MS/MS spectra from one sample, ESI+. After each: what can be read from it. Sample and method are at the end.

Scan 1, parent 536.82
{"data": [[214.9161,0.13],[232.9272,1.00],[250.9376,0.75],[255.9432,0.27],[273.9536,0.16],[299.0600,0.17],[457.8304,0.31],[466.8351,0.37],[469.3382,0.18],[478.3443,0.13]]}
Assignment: Reads as inorganic or metal-containing ion. Eluted at 21.7 min.

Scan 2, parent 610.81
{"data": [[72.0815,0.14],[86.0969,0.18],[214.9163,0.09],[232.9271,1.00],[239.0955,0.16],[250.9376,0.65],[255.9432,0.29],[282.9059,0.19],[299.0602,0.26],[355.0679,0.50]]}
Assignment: Reads as inorganic or metal-containing ion. Eluted at 21.8 min.

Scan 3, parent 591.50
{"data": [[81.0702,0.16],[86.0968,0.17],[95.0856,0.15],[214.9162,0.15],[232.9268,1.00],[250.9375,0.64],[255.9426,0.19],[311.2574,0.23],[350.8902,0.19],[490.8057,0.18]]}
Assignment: Fragments with one fitting formula: 95.0856 C7H11+, 86.0968 C5H12N+, 81.0702 C6H9+. Eluted at 21.8 min.

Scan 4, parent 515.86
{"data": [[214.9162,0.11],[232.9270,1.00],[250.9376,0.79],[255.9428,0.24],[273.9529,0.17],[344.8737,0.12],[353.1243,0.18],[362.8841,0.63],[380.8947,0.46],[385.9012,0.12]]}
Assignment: Reads as inorganic or metal-containing ion. Eluted at 21.8 min.

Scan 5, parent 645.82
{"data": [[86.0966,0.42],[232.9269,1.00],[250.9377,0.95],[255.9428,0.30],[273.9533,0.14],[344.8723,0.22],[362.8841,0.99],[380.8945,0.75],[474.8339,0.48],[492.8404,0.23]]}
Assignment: Reads as inorganic or metal-containing ion. Eluted at 21.8 min.

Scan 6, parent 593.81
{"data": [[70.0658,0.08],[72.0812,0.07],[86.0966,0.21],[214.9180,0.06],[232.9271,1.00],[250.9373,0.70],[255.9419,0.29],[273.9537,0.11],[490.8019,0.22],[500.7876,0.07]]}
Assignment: Reads as inorganic or metal-containing ion. Eluted at 21.8 min.

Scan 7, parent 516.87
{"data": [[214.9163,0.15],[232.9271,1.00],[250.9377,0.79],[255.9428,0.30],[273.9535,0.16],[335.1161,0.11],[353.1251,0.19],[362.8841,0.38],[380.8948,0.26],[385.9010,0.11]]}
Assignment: Reads as inorganic or metal-containing ion. Eluted at 21.9 min.

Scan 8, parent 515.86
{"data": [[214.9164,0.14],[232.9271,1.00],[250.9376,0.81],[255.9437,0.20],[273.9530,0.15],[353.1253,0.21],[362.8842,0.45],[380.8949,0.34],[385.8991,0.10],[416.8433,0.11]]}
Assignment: Reads as inorganic or metal-containing ion. Eluted at 21.9 min.

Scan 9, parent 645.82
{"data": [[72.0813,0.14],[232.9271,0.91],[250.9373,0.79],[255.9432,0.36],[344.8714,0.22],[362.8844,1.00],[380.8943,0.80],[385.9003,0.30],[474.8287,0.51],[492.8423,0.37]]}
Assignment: Reads as inorganic or metal-containing ion. Eluted at 21.9 min.

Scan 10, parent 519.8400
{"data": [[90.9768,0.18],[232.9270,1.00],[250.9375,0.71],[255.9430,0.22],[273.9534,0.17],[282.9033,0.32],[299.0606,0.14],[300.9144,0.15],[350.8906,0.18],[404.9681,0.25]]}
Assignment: Reads as inorganic or metal-containing ion. Eluted at 21.9 min.

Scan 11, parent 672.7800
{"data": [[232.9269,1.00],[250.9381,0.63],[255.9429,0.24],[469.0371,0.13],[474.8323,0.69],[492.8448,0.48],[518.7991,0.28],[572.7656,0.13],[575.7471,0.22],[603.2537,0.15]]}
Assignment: Reads as inorganic or metal-containing ion. Eluted at 21.9 min.

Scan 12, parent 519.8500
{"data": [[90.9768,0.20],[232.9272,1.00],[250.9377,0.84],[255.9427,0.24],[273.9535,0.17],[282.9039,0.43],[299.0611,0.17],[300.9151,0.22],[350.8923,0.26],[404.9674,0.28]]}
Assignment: Reads as inorganic or metal-containing ion. Eluted at 21.9 min.

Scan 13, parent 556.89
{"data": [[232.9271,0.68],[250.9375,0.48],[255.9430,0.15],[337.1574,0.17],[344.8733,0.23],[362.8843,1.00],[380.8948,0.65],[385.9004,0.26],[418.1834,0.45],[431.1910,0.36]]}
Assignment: Reads as inorganic or metal-containing ion. Eluted at 21.9 min.

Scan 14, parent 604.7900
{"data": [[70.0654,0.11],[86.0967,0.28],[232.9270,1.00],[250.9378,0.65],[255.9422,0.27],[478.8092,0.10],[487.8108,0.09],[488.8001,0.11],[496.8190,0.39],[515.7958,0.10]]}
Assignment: Reads as inorganic or metal-containing ion. Eluted at 22.0 min.

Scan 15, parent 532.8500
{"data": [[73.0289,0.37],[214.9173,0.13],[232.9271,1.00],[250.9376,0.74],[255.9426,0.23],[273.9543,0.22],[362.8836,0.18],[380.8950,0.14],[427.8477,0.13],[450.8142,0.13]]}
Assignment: Reads as inorganic or metal-containing ion. Eluted at 22.0 min.

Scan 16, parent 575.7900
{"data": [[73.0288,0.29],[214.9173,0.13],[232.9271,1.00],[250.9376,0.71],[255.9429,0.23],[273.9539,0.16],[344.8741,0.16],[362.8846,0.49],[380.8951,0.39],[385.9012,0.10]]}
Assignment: Reads as inorganic or metal-containing ion. Eluted at 22.0 min.

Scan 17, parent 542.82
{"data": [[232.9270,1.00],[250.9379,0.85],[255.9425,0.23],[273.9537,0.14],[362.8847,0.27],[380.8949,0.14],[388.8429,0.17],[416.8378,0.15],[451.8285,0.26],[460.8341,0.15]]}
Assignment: Reads as inorganic or metal-containing ion. Eluted at 22.0 min.

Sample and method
Organism or sample type: Nostoc punctiforme
Mass spectrometer: Q Exactive
Preparation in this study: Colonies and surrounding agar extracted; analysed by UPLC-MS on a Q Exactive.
Extract: agar surrounding colonies
Strain: ATCC 29133 (PCC 73102)
Genotype: wild type
Data set: Nostoc punctiforme ATCC 29133
